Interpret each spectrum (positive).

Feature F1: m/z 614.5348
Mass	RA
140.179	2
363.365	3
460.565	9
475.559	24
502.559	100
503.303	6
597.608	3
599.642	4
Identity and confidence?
Reads as inorganic or metal-containing ion. A better scan would help confirm this. Confidence 0.78. Observed at 21.0 min.

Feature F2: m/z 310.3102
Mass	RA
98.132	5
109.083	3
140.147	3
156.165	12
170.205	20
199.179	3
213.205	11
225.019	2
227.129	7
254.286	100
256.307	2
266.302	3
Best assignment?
Tentative composition C20H40NO+. A better scan would help confirm this. Observed at 21.2 min.

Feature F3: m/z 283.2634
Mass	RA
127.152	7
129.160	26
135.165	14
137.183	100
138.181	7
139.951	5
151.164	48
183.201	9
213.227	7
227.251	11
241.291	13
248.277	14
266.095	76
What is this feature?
Ion formula C18H35O2+; adduct and structure open. A better scan would help confirm this. Some main peaks are unassigned, so the spectrum may be mixed. Observed at 21.2 min.

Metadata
Organism: Homo sapiens
Mass spectrometer: LTQ Orbitrap Velos
Time: 48 h
Treatment: icMERS-CoV infection
Material: primary human airway epithelial cells
Method: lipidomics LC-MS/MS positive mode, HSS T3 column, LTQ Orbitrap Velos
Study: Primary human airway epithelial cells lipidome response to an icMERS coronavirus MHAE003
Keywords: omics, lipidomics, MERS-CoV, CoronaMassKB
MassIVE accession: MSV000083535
